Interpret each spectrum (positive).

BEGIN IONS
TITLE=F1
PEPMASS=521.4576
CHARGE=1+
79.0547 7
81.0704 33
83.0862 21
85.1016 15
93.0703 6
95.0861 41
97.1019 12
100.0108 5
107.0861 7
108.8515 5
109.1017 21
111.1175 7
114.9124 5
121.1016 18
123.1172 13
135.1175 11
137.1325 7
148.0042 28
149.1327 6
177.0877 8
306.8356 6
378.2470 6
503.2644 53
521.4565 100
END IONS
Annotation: Ion formula C33H61O4+; adduct and structure open. Likely class: Glycerolipids. Confidence 1.00. Elutes at 6.6 min.
Annotated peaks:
- 521.4565: C33H61O4+ precursor
- 149.1327: C11H17+
- 137.1325: C10H17+
- 135.1175: C10H15+
- 123.1172: C9H15+
- 121.1016: C9H13+
- 111.1175: C8H15+
- 109.1017: C8H13+
- 107.0861: C8H11+
- 97.1019: C7H13+
- 95.0861: C7H11+
- 93.0703: C7H9+
- 85.1016: C6H13+
- 83.0862: C6H11+
- 81.0704: C6H9+
- 79.0547: C6H7+

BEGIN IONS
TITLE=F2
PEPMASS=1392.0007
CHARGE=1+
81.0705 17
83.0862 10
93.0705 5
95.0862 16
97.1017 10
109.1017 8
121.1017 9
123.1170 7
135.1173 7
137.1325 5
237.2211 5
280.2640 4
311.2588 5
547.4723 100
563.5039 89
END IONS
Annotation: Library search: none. Formula: undetermined. Low-mass fragments fit 135.1173 C10H15+, 123.1170 C9H15+, 121.1017 C9H13+, 109.1017 C8H13+, 97.1017 C7H13+, 95.0862 C7H11+, 93.0705 C7H9+, 83.0862 C6H11+, 81.0705 C6H9+. Elutes at 6.7 min.

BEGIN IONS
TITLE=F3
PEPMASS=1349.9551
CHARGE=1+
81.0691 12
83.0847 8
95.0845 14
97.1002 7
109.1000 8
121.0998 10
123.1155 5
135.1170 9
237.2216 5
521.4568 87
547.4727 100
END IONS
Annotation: Ion formula C70H140N2NaO16P2+; adduct and structure open. Another ion of the same compound would help confirm this. Some main peaks are unassigned, so the spectrum may be mixed. Elutes at 6.8 min.

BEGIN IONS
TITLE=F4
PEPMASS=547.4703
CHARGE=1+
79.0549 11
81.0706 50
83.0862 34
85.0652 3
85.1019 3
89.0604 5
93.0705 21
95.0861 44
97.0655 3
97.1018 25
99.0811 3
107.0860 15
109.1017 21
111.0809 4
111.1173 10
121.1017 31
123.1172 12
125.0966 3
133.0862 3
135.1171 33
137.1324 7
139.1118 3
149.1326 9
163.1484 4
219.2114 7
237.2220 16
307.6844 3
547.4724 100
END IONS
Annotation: Ion formula probably C35H63O4+. Elutes at 6.8 min.
Annotated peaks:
- 547.4724: C35H63O4+ precursor
- 237.2220: C16H29O+
- 219.2114: C16H27+
- 163.1484: C12H19+
- 149.1326: C11H17+
- 139.1118: C9H15O+
- 137.1324: C10H17+
- 135.1171: C10H15+
- 125.0966: C8H13O+
- 123.1172: C9H15+
- 121.1017: C9H13+
- 111.1173: C8H15+
- 111.0809: C7H11O+
- 109.1017: C8H13+
- 107.0860: C8H11+
- 99.0811: C6H11O+
- 97.1018: C7H13+
- 97.0655: C6H9O+
- 95.0861: C7H11+
- 93.0705: C7H9+
- 85.1019: C6H13+
- 85.0652: C5H9O+
- 83.0862: C6H11+
- 81.0706: C6H9+
- 79.0549: C6H7+

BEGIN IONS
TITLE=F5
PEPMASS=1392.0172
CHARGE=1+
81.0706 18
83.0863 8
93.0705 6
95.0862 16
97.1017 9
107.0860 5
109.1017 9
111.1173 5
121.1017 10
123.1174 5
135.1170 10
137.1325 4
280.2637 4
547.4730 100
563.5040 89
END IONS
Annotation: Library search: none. Formula: undetermined. Low-mass fragments fit 135.1170 C10H15+, 123.1174 C9H15+, 121.1017 C9H13+, 111.1173 C8H15+, 109.1017 C8H13+, 97.1017 C7H13+, 95.0862 C7H11+, 93.0705 C7H9+, 83.0863 C6H11+, 81.0706 C6H9+. Elutes at 6.8 min.

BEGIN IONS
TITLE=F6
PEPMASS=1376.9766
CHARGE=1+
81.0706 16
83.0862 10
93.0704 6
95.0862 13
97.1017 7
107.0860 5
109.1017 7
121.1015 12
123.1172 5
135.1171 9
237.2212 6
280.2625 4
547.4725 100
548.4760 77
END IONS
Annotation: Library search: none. Formula: undetermined. Low-mass fragments fit 135.1171 C10H15+, 121.1015 C9H13+, 109.1017 C8H13+, 97.1017 C7H13+, 95.0862 C7H11+, 93.0704 C7H9+, 83.0862 C6H11+, 81.0706 C6H9+. Elutes at 6.8 min.

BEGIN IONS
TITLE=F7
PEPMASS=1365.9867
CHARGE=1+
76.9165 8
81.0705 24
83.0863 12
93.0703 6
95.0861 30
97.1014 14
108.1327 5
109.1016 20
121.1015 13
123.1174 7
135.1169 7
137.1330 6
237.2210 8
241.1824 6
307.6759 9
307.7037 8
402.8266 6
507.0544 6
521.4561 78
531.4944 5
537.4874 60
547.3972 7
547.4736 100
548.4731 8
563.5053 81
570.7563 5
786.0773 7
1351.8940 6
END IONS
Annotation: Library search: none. Formula: undetermined. Low-mass fragments fit 137.1330 C10H17+, 135.1169 C10H15+, 123.1174 C9H15+, 121.1015 C9H13+, 109.1016 C8H13+, 97.1014 C7H13+, 95.0861 C7H11+, 93.0703 C7H9+, 83.0863 C6H11+, 81.0705 C6H9+. Elutes at 6.9 min.

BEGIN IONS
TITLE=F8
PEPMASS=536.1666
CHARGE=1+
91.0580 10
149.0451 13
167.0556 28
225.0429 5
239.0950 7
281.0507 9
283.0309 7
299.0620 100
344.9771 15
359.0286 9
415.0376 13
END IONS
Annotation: Reads as siloxane background ion. Confidence 0.95. Elutes at 7.0 min.

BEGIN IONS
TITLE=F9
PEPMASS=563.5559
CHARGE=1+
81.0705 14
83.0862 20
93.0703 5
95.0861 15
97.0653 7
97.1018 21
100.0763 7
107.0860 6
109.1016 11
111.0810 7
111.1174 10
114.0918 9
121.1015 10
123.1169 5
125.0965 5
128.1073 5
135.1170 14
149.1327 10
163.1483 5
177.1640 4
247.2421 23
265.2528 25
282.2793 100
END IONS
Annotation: The ion at 282.2793 would be the monomer if this is a proton-bound dimer. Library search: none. Formula: undetermined. Low-mass fragments fit 163.1483 C12H19+, 149.1327 C11H17+, 135.1170 C10H15+, 123.1169 C9H15+, 121.1015 C9H13+, 114.0918 C6H12NO+, 111.1174 C8H15+, 111.0810 C7H11O+, 109.1016 C8H13+, 107.0860 C8H11+, 100.0763 C5H10NO+, 97.1018 C7H13+, 97.0653 C6H9O+, 95.0861 C7H11+, 93.0703 C7H9+, 83.0862 C6H11+, 81.0705 C6H9+. Elutes at 7.1 min.

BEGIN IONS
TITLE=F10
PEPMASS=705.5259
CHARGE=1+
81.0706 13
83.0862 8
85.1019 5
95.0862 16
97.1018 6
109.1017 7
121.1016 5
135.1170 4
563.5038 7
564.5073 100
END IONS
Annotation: Ion formula C38H75NO8P+; adduct and structure open. What was isolated is the M+1 isotope of that ion. Elutes at 7.9 min.

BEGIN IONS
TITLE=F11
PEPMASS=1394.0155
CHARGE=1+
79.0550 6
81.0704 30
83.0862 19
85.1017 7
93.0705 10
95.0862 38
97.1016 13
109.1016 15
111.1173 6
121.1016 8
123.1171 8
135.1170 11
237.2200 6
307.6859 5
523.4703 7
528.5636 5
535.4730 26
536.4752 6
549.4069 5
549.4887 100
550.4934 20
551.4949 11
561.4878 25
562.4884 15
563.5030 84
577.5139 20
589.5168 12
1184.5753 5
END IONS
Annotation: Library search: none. Formula: undetermined. Low-mass fragments fit 135.1170 C10H15+, 123.1171 C9H15+, 121.1016 C9H13+, 111.1173 C8H15+, 109.1016 C8H13+, 97.1016 C7H13+, 95.0862 C7H11+, 93.0705 C7H9+, 85.1017 C6H13+, 83.0862 C6H11+, 81.0704 C6H9+. Elutes at 8.1 min.

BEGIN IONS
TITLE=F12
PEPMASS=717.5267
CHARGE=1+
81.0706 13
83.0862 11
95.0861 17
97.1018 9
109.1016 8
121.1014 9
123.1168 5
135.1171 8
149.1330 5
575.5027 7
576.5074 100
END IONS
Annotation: Ion formula C39H75NO8P+; adduct and structure open. What was isolated is the M+1 isotope of that ion. Elutes at 8.1 min.

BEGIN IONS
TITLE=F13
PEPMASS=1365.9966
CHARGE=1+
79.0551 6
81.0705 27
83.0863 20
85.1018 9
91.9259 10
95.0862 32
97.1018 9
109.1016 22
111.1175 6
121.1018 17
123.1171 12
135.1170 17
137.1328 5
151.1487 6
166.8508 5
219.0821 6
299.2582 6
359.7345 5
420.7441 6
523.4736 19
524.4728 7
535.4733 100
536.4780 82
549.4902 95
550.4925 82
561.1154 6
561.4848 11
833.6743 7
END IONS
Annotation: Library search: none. Formula: undetermined. Low-mass fragments fit 151.1487 C11H19+, 137.1328 C10H17+, 135.1170 C10H15+, 123.1171 C9H15+, 121.1018 C9H13+, 111.1175 C8H15+, 109.1016 C8H13+, 97.1018 C7H13+, 95.0862 C7H11+, 85.1018 C6H13+, 83.0863 C6H11+, 81.0705 C6H9+. Elutes at 8.3 min.

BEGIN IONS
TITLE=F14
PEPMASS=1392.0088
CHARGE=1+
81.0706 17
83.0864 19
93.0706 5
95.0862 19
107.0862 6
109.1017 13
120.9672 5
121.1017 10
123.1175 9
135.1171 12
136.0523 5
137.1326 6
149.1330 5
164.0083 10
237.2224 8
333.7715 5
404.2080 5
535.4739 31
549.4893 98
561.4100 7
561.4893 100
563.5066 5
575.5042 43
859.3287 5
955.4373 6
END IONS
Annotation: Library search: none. Formula: undetermined. Low-mass fragments fit 137.1326 C10H17+, 135.1171 C10H15+, 123.1175 C9H15+, 121.1017 C9H13+, 109.1017 C8H13+, 107.0862 C8H11+, 95.0862 C7H11+, 93.0706 C7H9+, 81.0706 C6H9+. Elutes at 8.3 min.

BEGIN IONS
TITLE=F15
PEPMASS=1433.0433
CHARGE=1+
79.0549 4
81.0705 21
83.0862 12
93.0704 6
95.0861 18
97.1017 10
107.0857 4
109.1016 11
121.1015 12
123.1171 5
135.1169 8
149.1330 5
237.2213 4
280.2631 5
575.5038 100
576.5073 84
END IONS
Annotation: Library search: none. Formula: undetermined. Low-mass fragments fit 135.1169 C10H15+, 121.1015 C9H13+, 109.1016 C8H13+, 97.1017 C7H13+, 95.0861 C7H11+, 93.0704 C7H9+, 83.0862 C6H11+, 81.0705 C6H9+. Elutes at 8.8 min.

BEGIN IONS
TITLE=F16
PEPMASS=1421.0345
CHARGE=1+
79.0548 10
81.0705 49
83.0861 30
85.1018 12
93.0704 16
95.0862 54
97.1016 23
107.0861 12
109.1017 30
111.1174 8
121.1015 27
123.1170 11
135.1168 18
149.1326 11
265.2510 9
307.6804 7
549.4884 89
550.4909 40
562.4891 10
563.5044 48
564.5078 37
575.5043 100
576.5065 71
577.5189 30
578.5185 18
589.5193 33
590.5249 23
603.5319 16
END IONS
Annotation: Ion formula C76H148N3O16P2+; adduct and structure open. Another ion of the same compound would help confirm this. Some main peaks are unassigned, so the spectrum may be mixed. Elutes at 8.9 min.

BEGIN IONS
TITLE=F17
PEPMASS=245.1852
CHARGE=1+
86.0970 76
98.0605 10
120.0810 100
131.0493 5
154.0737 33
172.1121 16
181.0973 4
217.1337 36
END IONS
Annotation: Ion C12H25N2O3+, likely [M+H]+ of C12H24N2O3; structure open. This scan alone may not settle the call. Confidence 0.79. Elutes at 10.2 min.
Candidates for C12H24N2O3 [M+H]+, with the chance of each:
- Leucylleucine, CC(C)CC(N)C(=O)NC(CC(C)C)C(=O)O, p=30%
- H-Leu-Ile-OH, CCC(C)C(NC(=O)C(N)CC(C)C)C(=O)O, p=3%
- something else, p=67%
Annotated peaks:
- 131.0493: C9H7O+
- 120.0810: C8H10N+
- 98.0605: C5H8NO+
- 86.0970: C5H12N+

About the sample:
Organism or sample type: Alteromonas
Mass spectrometer: Q Exactive
Medium: iron-free medium
Extract: PPL SPE, not acidified
Genotype: wild type
Data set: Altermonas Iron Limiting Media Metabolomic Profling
